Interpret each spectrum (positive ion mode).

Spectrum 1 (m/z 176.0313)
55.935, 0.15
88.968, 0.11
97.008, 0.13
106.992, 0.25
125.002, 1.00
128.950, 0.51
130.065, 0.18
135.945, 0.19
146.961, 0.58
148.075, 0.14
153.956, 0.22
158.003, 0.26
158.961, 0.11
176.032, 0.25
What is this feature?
The ion is C7H7NNaO3+. This ion alone may not settle the call. Retention 1.3 min.

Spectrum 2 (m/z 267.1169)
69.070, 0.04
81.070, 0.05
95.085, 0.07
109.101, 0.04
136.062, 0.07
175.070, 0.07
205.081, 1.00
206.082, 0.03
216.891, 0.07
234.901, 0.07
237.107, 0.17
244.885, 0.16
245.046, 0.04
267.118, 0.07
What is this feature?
Ion C8H16N6NaO3+, likely [M+Na]+ of C8H16N6O3; structure open. A better scan would help confirm this. Retention 1.4 min.
Fragment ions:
  136.062: C5H6N5+
  205.081: C6H10N6NaO+ (C2H6O2 lost)
  237.107: C7H14N6NaO2+ (CH2O lost)
  267.118: C8H16N6NaO3+ precursor
Candidates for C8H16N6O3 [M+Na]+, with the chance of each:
  COCN(COC)c1nc(N)nc(NCO)n1, p=0.34
  COCNc1nc(NCO)nc(NCOC)n1, p=0.07
  COCNc1nc(N)nc(N(CO)COC)n1, p=0.04
  other, p=0.55

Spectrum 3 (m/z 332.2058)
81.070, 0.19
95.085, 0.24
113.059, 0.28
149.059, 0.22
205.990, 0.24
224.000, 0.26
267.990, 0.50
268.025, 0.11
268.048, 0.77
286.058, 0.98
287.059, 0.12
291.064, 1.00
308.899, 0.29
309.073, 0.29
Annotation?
Best ion formula, uncertain: C16H30NO6+. A better scan would help confirm this. Some main peaks are unassigned, so the spectrum may be mixed. Retention 1.3 min.

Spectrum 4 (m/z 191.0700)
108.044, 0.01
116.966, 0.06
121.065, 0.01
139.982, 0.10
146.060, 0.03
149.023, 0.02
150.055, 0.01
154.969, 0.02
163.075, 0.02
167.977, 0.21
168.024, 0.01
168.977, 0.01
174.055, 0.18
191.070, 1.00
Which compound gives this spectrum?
Best ion formula, uncertain: C11H11O3+. A better scan would help confirm this. Retention 1.4 min.

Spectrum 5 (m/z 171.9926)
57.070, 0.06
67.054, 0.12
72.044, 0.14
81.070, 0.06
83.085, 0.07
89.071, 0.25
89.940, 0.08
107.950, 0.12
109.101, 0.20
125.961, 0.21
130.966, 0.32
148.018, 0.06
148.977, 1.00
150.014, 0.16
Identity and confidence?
Reads as inorganic or metal-containing ion. Retention 1.2 min.

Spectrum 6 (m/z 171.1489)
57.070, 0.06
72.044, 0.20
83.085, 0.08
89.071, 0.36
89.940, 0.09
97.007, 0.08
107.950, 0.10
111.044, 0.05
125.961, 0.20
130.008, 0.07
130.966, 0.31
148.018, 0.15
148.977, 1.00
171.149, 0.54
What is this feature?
Best ion formula, uncertain: C9H19N2O+. Some main peaks are unassigned, so the spectrum may be mixed. Retention 1.3 min.

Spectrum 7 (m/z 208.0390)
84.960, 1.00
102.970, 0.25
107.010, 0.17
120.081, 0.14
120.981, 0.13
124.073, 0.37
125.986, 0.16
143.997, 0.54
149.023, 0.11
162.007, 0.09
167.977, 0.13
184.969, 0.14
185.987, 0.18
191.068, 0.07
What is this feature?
Reads as inorganic or metal-containing ion. A better scan would help confirm this. Retention 1.4 min.

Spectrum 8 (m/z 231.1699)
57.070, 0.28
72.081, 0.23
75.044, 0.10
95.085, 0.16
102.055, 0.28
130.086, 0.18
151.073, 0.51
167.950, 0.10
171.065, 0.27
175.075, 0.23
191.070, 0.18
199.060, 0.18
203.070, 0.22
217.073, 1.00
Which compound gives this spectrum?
The ion is C11H23N2O3+. A better scan would help confirm this. Retention 1.4 min.

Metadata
Instrument: Q Exactive
Method: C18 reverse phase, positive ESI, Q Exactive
Run type: medium control
Time: 3 weeks
Material: fungal culture extract
Extract: ethyl acetate
Dataset: Chemical and Genetic Fungal Diversity
